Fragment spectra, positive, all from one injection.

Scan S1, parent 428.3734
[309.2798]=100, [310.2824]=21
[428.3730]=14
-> [M]+ of C25H50NO4; a weak lead is CCCCCCCCC=CCCCCCCCC(=O)OCC[N+](C)(CCO)CCO or something close to it. (p = 0.59). It comes off at 7.7 min.
Structure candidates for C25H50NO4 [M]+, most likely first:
59% CCCCCCCCC=CCCCCCCCC(=O)OCC[N+](C)(CCO)CCO
41% none of these
Peak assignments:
309.2798: C20H37O2+
428.3730: precursor

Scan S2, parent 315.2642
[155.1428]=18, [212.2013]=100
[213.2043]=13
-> Tentatively 2-[3-(decanoylamino)propyl-dimethylazaniumyl]acetate, CCCCCCCCCC(=O)NCCC[N+](C)(C)CC(=O)[O-] (C17H34N2O3, [M+H]+). (p = 0.54). It comes off at 5.1 min.
Structure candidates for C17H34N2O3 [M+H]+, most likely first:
54% 2-[3-(decanoylamino)propyl-dimethylazaniumyl]acetate, CCCCCCCCCC(=O)NCCC[N+](C)(C)CC(=O)[O-]
46% none of these
Peak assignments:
155.1428: C10H19O+
212.2013: C13H26NO+

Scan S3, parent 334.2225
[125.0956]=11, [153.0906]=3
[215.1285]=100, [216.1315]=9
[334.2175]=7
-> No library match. Tentative formulas, best first: C16H32NO6+ (79% of fragment height). It comes off at 3.3 min.

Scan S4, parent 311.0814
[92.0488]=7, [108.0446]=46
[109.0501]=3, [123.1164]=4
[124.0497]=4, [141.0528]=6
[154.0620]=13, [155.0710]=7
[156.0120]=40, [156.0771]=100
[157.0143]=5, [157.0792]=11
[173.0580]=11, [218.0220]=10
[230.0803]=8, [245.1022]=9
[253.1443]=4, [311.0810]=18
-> Likely Sulfadimethoxine, COc1cc(NS(=O)(=O)c2ccc(N)cc2)nc(OC)n1 (C12H14N4O4S, [M+H]+). (p = 0.78). It comes off at 4.4 min.
Structure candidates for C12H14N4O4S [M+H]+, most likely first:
78% Sulfadimethoxine, COc1cc(NS(=O)(=O)c2ccc(N)cc2)nc(OC)n1
9% sulphamoprine, COc1cc(OC)nc(NS(=O)(=O)c2ccc(N)cc2)n1
5% Sulfadoxine, COc1ncnc(NS(=O)(=O)c2ccc(N)cc2)c1OC
8% none of these
Peak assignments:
92.0488: C6H6N+ (*c1ccc(N)cc1)
108.0446: C6H6NO+
154.0620: C6H8N3O2+ (*Nc1cc(OC)nc(OC)n1)
155.0710: C8H11O3+
156.0120: C6H6NO2S+ (*S(=O)(=O)c1ccc(N)cc1)
156.0771: C6H10N3O2+ (*Nc1cc(OC)nc(OC)n1)
245.1022: C12H13N4O2+ (H2O2S lost)
311.0810: precursor

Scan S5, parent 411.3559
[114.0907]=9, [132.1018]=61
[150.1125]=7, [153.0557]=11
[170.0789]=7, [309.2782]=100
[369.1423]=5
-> Best ion formula, uncertain: C24H47N2O3+. Another ion of the same compound would help confirm this. (p = 0.80). It comes off at 7.7 min.
Peak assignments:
114.0907: C6H12NO+
132.1018: C6H14NO2+
150.1125: C6H16NO3+
153.0557: C8H9O3+
309.2782: C20H37O2+

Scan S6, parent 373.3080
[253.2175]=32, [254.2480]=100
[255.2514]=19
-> C20H41N2O4+; most likely C20H40N2O4 as [M+H]+. No structure assigned. (p = 0.76). It comes off at 6.6 min.
Structure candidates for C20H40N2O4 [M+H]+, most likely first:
39% CCCCCCCCCCCCCC(=O)NCCN(CCO)CC(=O)O
3% CCCCCCCCCCCCCC(=O)NCCN(CC(=O)O)C(C)O
58% none of these
Peak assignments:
253.2175: C16H29O2+
254.2480: C16H32NO+

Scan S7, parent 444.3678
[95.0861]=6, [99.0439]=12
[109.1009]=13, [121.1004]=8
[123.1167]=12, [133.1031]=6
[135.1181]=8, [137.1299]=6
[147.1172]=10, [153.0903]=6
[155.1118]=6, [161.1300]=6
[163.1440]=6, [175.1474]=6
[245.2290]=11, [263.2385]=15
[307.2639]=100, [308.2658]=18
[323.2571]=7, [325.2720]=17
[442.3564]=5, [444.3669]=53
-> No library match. Formula: undetermined. Low-mass fragments fit 135.1181 C10H15+, 95.0861 C7H11+. It comes off at 6.4 min.

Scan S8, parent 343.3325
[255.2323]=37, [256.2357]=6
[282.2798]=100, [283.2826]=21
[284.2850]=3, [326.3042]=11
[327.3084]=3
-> C20H43N2O2+; most likely C20H42N2O2 as [M+H]+. No structure assigned. (p = 0.99). It comes off at 7.1 min.
Structure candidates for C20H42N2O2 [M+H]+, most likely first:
30% N-[2-(2-hydroxyethylamino)ethyl]hexadecanamide, CCCCCCCCCCCCCCCC(=O)NCCNCCO
9% CCCCCCCCCCCCCCCC(=O)N(CCN)CCO (in silico)
61% none of these
Peak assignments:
255.2323: C16H31O2+ (C4H12N2 lost)
282.2798: C18H36NO+ (C2H7NO lost)
326.3042: C20H40NO2+ (NH3 lost)

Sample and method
Organism listed for the study: Homo sapiens
Acquired on: maXis
Material: child mattress dust
Health: no asthma
Project: Mattress Dust
